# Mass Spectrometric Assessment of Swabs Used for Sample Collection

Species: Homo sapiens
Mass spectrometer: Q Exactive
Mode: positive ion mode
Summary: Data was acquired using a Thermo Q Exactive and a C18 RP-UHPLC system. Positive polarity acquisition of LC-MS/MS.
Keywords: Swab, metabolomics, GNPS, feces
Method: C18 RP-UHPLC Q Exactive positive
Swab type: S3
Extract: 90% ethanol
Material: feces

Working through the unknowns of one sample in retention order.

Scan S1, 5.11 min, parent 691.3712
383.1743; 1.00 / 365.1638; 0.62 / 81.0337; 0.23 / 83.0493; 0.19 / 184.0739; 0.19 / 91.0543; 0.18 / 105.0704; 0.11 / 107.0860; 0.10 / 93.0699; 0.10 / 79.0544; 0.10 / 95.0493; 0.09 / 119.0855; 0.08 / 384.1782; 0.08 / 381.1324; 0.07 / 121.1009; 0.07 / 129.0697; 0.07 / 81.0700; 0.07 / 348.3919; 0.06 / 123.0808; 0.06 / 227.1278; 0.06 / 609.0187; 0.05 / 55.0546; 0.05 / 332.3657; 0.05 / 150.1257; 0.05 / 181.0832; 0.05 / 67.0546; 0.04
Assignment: Fragments with one fitting formula: 129.0697 C10H9+, 123.0808 C8H11O+, 119.0855 C9H11+, 107.0860 C8H11+, 105.0704 C8H9+, 95.0493 C6H7O+, 93.0699 C7H9+, 91.0543 C7H7+, 83.0493 C5H7O+, 81.0700 C6H9+, 81.0337 C5H5O+, 79.0544 C6H7+, 55.0546 C4H7+. Often a marker: 91.0543 (benzyl or tropylium); isomers are possible. Ranked ion formulas (unconfirmed): C34H59O12S+ (score 0.08, explains 93%).

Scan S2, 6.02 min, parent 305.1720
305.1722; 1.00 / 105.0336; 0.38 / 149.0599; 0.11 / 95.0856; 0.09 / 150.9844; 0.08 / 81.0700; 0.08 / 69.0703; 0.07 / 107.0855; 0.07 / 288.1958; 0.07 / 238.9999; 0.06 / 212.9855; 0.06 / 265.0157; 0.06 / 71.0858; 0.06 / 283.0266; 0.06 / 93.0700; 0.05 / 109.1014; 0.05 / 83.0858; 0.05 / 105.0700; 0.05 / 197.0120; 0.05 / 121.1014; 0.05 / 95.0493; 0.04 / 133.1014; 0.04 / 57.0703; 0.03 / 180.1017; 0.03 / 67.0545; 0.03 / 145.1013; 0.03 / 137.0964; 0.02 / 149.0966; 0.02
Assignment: Tentative composition C16H26NaO4+. (p = 0.54).
Peak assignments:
  305.1722: C16H26NaO4+ (precursor)
  149.0966: C10H13O+
  149.0599: C9H9O2+
  145.1013: C11H13+
  137.0964: C9H13O+
  133.1014: C10H13+
  109.1014: C8H13+
  107.0855: C8H11+
  105.0700: C8H9+
  105.0336: C7H5O+
  95.0856: C7H11+
  95.0493: C6H7O+
  93.0700: C7H9+
  83.0858: C6H11+
  81.0700: C6H9+
  71.0858: C5H11+
  69.0703: C5H9+
  67.0545: C5H7+
  57.0703: C4H9+

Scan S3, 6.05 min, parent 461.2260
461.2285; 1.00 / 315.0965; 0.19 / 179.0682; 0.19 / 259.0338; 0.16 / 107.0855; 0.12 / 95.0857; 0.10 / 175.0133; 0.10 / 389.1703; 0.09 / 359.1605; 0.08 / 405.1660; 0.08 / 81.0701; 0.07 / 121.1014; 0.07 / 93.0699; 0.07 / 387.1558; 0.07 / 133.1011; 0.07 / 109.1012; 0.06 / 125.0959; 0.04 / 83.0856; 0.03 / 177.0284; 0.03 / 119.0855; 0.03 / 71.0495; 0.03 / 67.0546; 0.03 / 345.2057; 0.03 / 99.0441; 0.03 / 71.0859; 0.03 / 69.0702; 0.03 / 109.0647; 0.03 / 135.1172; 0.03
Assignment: Tentative composition C20H39NaO8P+. This ion alone may not settle the call. (p = 0.65).
Peak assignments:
  461.2285: C20H39NaO8P+ (precursor)
  405.1660: C16H31NaO8P+
  389.1703: C16H31NaO7P+
  387.1558: C16H29NaO7P+
  315.0965: C12H21NaO6P+
  259.0338: C8H13NaO6P+
  179.0682: C8H12NaO3+
  177.0284: C4H11NaO4P+
  175.0133: C4H9NaO4P+
  135.1172: C10H15+
  133.1011: C10H13+
  125.0959: C8H13O+
  119.0855: C9H11+
  109.1012: C8H13+
  109.0647: C7H9O+
  107.0855: C8H11+
  99.0441: C5H7O2+
  95.0857: C7H11+
  93.0699: C7H9+
  83.0856: C6H11+
  81.0701: C6H9+
  71.0859: C5H11+
  71.0495: C4H7O+
  69.0702: C5H9+
  67.0546: C5H7+
